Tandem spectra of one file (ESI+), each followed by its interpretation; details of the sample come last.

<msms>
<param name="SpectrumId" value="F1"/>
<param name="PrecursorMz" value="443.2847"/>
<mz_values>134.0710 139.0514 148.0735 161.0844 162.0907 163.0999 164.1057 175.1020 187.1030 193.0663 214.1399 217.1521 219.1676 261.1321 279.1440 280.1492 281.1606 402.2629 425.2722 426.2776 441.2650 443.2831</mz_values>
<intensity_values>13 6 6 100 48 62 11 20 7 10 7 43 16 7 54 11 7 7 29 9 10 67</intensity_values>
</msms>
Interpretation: Mass differences fit H2O to 425.2722. Small ions: 134.0710 C7H8N3+. Formula: undetermined. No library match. Retention 3.7 min.

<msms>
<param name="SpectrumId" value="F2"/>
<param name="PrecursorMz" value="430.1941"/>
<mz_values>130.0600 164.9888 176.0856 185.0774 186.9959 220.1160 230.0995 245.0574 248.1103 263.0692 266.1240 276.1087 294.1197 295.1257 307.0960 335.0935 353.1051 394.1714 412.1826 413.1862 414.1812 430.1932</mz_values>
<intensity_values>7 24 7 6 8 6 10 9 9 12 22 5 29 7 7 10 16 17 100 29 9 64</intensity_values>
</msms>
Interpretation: Mass differences fit H2O to 412.1826, 2 H2O to 394.1714. Formula: undetermined. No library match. Retention 2.9 min.

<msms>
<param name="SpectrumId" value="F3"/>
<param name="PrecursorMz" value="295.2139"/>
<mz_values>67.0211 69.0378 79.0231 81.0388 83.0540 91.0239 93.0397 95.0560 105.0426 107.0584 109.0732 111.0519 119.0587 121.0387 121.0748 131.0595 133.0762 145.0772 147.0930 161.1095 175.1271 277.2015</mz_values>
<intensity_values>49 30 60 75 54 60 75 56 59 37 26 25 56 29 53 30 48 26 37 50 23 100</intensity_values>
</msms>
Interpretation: Mass differences fit H2O to 277.2015. Small ions: 133.0762 C8H9N2+, 131.0595 C8H7N2+. Formula: undetermined. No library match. Retention 4.5 min.

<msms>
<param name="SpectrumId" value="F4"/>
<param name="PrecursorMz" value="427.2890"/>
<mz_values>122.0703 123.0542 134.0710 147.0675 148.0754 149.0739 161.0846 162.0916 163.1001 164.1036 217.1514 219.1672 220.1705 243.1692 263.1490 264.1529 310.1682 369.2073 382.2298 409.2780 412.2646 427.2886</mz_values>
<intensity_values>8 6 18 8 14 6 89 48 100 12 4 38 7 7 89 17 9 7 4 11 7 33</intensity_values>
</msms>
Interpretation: Mass differences fit H2O to 409.2780. Small ions: 134.0710 C7H8N3+. Formula: undetermined. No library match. Retention 3.8 min.

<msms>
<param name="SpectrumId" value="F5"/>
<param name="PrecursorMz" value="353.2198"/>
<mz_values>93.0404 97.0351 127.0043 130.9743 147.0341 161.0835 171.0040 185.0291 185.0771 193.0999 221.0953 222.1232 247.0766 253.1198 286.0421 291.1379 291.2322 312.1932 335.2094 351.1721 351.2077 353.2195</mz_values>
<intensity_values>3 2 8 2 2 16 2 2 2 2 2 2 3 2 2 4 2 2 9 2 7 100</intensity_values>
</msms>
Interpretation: Tentative composition C20H30N2NaO2+. A better scan would help confirm this. Retention 4.1 min.

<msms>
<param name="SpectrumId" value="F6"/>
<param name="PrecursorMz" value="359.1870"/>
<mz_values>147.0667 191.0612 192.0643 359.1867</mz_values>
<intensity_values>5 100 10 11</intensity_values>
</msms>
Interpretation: Tentative composition C21H27O5+. A better scan would help confirm this. Some main peaks are unassigned, so the spectrum may be mixed. Retention 3.2 min.

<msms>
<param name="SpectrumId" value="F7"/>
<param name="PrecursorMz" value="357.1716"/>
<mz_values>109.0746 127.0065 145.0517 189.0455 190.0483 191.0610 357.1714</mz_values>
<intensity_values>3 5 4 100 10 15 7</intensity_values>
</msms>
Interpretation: Formula: undetermined. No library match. Retention 2.9 min.

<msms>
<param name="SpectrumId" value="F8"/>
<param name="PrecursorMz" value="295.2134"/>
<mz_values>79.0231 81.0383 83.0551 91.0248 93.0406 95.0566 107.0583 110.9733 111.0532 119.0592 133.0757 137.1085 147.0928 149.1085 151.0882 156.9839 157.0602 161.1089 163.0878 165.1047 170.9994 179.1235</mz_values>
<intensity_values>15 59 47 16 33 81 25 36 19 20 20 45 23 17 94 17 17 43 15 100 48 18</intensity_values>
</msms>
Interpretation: Small ions: 133.0757 C8H9N2+. Formula: undetermined. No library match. Retention 4.6 min.

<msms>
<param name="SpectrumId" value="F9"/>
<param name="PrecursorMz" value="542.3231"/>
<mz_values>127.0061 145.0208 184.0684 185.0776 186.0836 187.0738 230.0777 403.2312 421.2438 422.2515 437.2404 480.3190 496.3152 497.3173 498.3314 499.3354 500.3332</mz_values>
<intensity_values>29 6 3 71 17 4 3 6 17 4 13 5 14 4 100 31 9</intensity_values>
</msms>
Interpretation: Mass differences fit CO2 to 498.3314, CH2O2 to 496.3152. Formula: undetermined. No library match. Retention 3.4 min.

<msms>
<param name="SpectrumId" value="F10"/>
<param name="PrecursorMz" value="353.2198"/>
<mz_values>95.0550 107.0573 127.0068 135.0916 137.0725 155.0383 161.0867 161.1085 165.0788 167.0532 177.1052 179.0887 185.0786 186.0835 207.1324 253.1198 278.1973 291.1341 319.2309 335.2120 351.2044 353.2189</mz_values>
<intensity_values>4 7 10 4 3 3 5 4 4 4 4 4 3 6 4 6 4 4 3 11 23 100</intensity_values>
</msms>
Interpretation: Tentative composition C20H30N2NaO2+. A better scan would help confirm this. Retention 4.1 min.

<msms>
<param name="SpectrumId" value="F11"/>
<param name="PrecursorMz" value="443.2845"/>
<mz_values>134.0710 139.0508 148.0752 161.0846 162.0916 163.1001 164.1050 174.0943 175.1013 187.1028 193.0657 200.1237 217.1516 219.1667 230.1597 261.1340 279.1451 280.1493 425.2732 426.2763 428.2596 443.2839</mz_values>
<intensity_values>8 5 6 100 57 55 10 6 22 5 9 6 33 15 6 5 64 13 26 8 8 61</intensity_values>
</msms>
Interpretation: Mass differences fit H2O to 425.2732. Small ions: 134.0710 C7H8N3+. Formula: undetermined. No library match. Retention 3.7 min.

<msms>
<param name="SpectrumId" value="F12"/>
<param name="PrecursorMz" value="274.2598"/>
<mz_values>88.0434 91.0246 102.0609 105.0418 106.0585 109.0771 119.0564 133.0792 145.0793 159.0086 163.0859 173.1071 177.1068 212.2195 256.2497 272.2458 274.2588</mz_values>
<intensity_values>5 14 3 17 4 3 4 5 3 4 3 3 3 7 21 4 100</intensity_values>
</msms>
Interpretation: Mass differences fit H2O to 256.2497. Formula: undetermined. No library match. Retention 4.2 min.

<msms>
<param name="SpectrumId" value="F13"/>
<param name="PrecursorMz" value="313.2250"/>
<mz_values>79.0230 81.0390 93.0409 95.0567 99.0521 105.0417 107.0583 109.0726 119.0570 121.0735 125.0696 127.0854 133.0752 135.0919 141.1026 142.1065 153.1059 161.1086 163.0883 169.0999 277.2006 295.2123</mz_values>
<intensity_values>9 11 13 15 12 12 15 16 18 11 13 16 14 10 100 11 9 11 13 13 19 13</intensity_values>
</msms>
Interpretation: Small ions: 141.1026 C7H13N2O+, 135.0919 C8H11N2+, 133.0752 C8H9N2+. Formula: undetermined. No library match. Retention 4.1 min.

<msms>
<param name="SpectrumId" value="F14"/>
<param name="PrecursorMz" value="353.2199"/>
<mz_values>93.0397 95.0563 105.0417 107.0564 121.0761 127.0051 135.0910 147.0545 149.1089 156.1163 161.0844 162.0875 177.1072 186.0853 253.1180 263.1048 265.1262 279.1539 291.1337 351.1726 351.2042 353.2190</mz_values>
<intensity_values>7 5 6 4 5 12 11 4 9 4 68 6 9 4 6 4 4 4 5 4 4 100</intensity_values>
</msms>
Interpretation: Tentative composition C20H30N2NaO2+. A better scan would help confirm this. (p = 0.72). Retention 4.0 min.
Fragment ions: 105.0417: C4H6N2Na+ | 121.0761: C7H9N2+ | 135.0910: C8H11N2+ | 147.0545: C8H7N2O+ | 161.0844: C10H11NO+• | 353.2190: C20H30N2NaO2+ (precursor)

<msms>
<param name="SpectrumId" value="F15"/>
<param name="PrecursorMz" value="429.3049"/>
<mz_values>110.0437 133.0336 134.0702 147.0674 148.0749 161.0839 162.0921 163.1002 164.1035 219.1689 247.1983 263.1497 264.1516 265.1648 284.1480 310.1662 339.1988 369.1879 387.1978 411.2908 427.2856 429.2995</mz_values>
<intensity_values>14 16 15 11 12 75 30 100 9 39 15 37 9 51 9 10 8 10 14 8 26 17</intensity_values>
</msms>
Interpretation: Formula: undetermined. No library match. Retention 4.0 min.

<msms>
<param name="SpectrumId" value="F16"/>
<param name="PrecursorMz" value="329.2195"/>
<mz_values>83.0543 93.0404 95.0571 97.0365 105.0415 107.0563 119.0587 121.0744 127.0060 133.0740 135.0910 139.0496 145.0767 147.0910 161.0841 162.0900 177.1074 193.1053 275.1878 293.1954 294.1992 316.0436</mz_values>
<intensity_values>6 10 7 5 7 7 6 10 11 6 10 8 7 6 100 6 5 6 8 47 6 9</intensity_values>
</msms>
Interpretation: Small ions: 147.0910 C9H11N2+, 139.0496 C6H7N2O2+, 135.0910 C8H11N2+. Formula: undetermined. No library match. Retention 4.3 min.

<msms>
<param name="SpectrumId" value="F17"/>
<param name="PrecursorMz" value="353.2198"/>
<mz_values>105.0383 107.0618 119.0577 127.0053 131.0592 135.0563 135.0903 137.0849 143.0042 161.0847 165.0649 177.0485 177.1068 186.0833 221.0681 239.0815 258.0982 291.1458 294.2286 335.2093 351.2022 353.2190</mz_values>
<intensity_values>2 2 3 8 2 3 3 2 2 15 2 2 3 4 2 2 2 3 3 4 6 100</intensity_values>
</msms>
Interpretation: Tentative composition C20H30N2NaO2+. A better scan would help confirm this. Retention 4.0 min.

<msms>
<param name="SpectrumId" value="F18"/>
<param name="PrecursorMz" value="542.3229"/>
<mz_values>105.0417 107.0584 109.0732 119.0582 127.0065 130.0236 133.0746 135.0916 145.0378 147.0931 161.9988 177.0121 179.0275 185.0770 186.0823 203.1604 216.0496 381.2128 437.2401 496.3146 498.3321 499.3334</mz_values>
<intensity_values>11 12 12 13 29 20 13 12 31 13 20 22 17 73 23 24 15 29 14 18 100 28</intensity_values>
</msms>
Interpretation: Mass differences fit CO2 to 498.3321, CH2O2 to 496.3146. Small ions: 135.0916 C8H11N2+. Formula: undetermined. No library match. Retention 3.3 min.

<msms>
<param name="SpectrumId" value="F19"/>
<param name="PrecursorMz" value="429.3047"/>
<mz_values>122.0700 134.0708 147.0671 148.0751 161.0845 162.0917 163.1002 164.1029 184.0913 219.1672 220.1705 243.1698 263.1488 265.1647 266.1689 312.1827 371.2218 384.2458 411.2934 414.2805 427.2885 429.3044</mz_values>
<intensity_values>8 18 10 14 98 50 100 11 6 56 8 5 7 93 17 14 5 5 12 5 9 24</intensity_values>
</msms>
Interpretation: Mass differences fit H2O to 411.2934. Small ions: 134.0708 C7H8N3+. Formula: undetermined. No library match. Retention 3.9 min.

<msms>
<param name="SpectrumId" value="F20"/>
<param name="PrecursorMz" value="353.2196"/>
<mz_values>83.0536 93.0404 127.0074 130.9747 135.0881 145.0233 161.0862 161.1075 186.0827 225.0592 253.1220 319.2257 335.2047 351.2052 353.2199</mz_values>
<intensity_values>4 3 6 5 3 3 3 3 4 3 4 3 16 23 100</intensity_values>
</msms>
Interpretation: Tentative composition C20H30N2NaO2+. A better scan would help confirm this. Retention 4.1 min.

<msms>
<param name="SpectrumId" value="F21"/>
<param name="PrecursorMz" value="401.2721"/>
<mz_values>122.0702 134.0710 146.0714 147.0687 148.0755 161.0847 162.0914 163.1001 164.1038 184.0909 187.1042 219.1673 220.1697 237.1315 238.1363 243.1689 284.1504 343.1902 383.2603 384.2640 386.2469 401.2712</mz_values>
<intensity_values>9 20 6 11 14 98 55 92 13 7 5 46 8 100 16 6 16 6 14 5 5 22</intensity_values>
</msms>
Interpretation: Mass differences fit H2O to 383.2603. Small ions: 134.0710 C7H8N3+. Formula: undetermined. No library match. Retention 3.7 min.

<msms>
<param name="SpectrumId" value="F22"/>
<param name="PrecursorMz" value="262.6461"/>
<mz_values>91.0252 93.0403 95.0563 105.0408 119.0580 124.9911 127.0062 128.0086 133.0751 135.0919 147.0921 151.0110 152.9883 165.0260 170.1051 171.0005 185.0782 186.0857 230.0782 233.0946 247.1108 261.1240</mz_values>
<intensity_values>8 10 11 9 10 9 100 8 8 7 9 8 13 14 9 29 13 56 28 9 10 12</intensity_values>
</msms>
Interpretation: Formula: undetermined. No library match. Retention 3.7 min.

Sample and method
Organism: Lepiota clypeolaria
Acquired on: impact HD
Extract: methanol
Material: mushroom fruiting body tissue
Setting: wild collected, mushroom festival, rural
Dataset: Mount Pisgah Mushrooms 2019 Samples
Keywords: Mushrooms, Mount Pisgah
MassIVE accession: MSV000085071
